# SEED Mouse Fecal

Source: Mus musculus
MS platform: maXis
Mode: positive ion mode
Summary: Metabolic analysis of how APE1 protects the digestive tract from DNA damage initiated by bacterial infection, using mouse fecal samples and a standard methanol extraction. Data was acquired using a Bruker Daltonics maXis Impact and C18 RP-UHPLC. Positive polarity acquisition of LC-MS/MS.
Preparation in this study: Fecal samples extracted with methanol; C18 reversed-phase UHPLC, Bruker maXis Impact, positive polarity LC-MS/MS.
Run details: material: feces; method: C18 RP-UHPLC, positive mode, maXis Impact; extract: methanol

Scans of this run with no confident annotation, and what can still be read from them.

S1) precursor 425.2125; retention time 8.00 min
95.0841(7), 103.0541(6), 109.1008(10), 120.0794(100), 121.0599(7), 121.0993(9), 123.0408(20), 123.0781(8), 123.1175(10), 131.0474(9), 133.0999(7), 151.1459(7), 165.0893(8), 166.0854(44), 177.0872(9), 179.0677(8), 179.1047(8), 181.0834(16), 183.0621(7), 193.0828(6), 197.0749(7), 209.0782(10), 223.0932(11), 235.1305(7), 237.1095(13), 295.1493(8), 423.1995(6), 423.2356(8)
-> Fragments with one fitting formula: 133.0999 C10H13+, 120.0794 C8H10N+, 109.1008 C8H13+, 103.0541 C8H7+. Often a marker: 120.0794 (phenylalanine immonium); isomers are possible. Formula: undetermined. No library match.

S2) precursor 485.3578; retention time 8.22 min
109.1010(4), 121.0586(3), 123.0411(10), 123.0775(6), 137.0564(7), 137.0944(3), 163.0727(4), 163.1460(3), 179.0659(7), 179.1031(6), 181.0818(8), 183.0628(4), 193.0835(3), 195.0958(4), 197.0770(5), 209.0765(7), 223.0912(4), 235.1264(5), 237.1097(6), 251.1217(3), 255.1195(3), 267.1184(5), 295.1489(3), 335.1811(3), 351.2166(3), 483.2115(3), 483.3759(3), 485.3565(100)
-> Ion formula C29H50NaO4+; adduct and structure open. This ion alone may not settle the call.

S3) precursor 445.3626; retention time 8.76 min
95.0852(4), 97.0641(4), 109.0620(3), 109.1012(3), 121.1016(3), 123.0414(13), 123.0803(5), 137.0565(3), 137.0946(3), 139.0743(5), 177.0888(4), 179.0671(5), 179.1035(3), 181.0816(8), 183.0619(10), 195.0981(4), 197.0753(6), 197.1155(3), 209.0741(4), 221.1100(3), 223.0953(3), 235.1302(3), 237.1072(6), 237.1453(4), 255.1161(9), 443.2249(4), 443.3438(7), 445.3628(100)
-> Fragments with one fitting formula: 123.0803 C8H11O+, 109.1012 C8H13+, 95.0852 C7H11+. Formula: undetermined. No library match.

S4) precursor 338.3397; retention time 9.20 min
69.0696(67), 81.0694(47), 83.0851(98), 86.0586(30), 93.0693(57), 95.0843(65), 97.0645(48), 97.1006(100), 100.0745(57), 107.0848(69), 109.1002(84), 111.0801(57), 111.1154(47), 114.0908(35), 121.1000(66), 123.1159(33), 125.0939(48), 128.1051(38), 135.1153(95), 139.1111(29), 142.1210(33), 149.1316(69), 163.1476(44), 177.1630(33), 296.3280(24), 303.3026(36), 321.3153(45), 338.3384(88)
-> Tentatively the lipid FA 22:1 amide (C22H43NO, [M+H]+).
Peak formulas, by exact mass: 69.0696 C5H9+; 81.0694 C6H9+; 83.0851 C6H11+; 93.0693 C7H9+; 95.0843 C7H11+; 97.0645 C6H9O+; 97.1006 C7H13+; 100.0745 C5H10NO+; 107.0848 C8H11+; 109.1002 C8H13+; 111.0801 C7H11O+; 111.1154 C8H15+; 114.0908 C6H12NO+; 121.1000 C9H13+; 123.1159 C9H15+; 135.1153 C10H15+; 139.1111 C9H15O+; 142.1210 C8H16NO+; 149.1316 C11H17+; 163.1476 C12H19+; 177.1630 C13H21+; 303.3026 C22H39+; 338.3384 C22H44NO+ precursor

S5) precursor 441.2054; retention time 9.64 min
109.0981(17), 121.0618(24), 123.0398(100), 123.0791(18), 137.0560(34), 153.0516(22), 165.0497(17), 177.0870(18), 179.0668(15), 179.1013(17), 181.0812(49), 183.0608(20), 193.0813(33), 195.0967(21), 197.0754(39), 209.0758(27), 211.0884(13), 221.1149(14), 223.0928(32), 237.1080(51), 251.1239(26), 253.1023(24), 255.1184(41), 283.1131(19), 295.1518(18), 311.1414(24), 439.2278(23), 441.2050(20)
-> Best ion formula, uncertain: C20H34NaO9+. A better scan would help confirm this.
Peak formulas, by exact mass: 121.0618 C6H10NaO+; 123.0791 C8H11O+; 137.0560 C6H10NaO2+; 153.0516 C6H10NaO3+; 177.0870 C9H14NaO2+; 179.0668 C8H12NaO3+; 183.0608 C7H12NaO4+; 221.1149 C13H17O3+; 223.0928 C10H16NaO4+; 237.1080 C11H18NaO4+; 251.1239 C12H20NaO4+; 253.1023 C11H18NaO5+; 255.1184 C11H20NaO5+; 283.1131 C12H20NaO6+; 295.1518 C16H23O5+; 441.2050 C20H34NaO9+ precursor

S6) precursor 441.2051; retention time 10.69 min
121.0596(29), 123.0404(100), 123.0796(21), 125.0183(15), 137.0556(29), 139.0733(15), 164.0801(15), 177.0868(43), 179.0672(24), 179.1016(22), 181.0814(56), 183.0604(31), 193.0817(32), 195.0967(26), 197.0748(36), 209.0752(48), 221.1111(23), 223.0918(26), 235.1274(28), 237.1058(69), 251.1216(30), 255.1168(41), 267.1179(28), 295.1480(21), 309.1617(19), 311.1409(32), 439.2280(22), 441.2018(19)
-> Best ion formula, uncertain: C20H34NaO9+. A better scan would help confirm this. Some main peaks are unassigned, so the spectrum may be mixed.

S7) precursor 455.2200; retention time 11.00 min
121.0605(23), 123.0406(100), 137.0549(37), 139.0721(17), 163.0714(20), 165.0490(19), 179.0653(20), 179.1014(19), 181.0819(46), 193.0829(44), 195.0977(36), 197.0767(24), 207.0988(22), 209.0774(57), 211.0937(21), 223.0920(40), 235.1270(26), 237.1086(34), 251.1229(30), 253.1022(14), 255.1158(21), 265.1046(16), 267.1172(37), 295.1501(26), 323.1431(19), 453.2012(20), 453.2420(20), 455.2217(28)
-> Formula: undetermined. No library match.

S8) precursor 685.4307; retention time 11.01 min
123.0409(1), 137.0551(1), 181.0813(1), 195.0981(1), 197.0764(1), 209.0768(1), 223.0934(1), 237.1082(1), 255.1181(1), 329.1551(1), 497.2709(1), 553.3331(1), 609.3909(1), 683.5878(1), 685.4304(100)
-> Best ion formula, uncertain: C42H63NaO4P+. This ion alone may not settle the call.
